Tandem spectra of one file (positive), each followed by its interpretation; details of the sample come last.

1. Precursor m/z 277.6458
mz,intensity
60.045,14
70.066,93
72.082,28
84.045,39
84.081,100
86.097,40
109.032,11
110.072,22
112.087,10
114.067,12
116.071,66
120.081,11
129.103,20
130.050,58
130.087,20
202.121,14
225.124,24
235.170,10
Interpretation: Fragments with one fitting formula: 72.082 C4H10N+, 70.066 C4H8N+, 60.045 C2H6NO+. No confident formula. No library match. Observed at 7.3 min.

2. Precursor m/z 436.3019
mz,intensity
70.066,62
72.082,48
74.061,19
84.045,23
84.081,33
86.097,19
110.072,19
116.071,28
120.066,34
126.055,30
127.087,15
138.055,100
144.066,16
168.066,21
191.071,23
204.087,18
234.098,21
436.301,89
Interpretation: Fragments with one fitting formula: 144.066 C6H10NO3+, 120.066 C4H10NO3+, 116.071 C5H10NO2+, 86.097 C5H12N+, 84.081 C5H10N+, 84.045 C4H6NO+, 74.061 C3H8NO+, 72.082 C4H10N+, 70.066 C4H8N+. No confident formula. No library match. Observed at 7.3 min.

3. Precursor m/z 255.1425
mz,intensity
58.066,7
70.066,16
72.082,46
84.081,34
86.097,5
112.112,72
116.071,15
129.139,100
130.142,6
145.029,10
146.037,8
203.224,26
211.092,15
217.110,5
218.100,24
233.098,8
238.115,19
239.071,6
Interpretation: Fragments with one fitting formula: 129.139 C7H17N2+, 116.071 C5H10NO2+, 86.097 C5H12N+, 84.081 C5H10N+, 72.082 C4H10N+, 70.066 C4H8N+, 58.066 C3H8N+. No confident formula. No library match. Observed at 7.3 min.

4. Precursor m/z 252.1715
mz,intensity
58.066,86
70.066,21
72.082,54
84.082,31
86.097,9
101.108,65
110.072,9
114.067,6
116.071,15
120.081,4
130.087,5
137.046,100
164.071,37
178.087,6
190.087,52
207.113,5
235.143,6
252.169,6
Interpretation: Likely formula C13H21N3O2 ([M+H]+, ion C13H22N3O2+). Observed at 7.3 min.
Peak assignments: 58.066 = C3H8N+ (C10H14N2O2 lost); 70.066 = C4H8N+ (C9H14N2O2 lost); 72.082 = C4H10N+ (C9H12N2O2 lost); 84.082 = C5H10N+ (C8H12N2O2 lost); 86.097 = C5H12N+ (C8H10N2O2 lost); 101.108 = C5H13N2+ (C8H9NO2 lost); 110.072 = C5H8N3+ (C8H14O2 lost); 114.067 = C4H8N3O+ (C9H14O lost); 116.071 = C5H10NO2+ (C8H12N2 lost); 120.081 = C8H10N+ (C5H12N2O2 lost); 130.087 = C6H12NO2+ (C7H10N2 lost); 164.071 = C9H10NO2+ (C4H12N2 lost); 178.087 = C10H12NO2+ (C3H10N2 lost); 207.113 = C11H15N2O2+ (C2H7N lost); 252.169 = C13H22N3O2+ precursor

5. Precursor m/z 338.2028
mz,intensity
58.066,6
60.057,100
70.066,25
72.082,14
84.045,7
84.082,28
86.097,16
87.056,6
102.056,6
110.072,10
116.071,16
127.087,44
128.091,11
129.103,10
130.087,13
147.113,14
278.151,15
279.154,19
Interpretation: Fragments with one fitting formula: 147.113 C6H15N2O2+, 116.071 C5H10NO2+, 102.056 C4H8NO2+, 87.056 C3H7N2O+, 86.097 C5H12N+, 84.082 C5H10N+, 84.045 C4H6NO+, 72.082 C4H10N+, 70.066 C4H8N+, 58.066 C3H8N+. No confident formula. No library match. Observed at 7.3 min.

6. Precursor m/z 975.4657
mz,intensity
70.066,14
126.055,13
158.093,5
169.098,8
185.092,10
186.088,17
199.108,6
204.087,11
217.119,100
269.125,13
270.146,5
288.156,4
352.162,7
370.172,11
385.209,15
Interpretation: Fragments with one fitting formula: 158.093 C6H12N3O2+, 70.066 C4H8N+. No confident formula. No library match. Observed at 7.4 min.

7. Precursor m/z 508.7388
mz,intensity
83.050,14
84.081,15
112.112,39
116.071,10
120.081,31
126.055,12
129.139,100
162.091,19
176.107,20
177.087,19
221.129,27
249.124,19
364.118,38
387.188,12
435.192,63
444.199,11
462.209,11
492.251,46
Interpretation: Fragments with one fitting formula: 129.139 C7H17N2+, 120.081 C8H10N+, 116.071 C5H10NO2+, 112.112 C7H14N+, 84.081 C5H10N+, 83.050 C5H7O+. No confident formula. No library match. Observed at 7.4 min.

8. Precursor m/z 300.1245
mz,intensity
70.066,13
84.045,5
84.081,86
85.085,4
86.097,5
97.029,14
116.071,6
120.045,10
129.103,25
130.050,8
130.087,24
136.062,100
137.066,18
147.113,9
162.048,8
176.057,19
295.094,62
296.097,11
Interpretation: Fragments with one fitting formula: 147.113 C6H15N2O2+, 130.050 C5H8NO3+, 116.071 C5H10NO2+, 84.081 C5H10N+, 70.066 C4H8N+. No confident formula. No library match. Observed at 7.4 min.

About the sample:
Organism or sample type: Mus musculus
Mass spectrometer: Q-Exactive
Study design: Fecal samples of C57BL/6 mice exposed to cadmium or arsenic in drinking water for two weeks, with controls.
Material: feces
Medium: drinking water
Strain: C57BL/6
Method: nanoLC Q-Exactive positive DDA
Time: 2 weeks exposure
Title: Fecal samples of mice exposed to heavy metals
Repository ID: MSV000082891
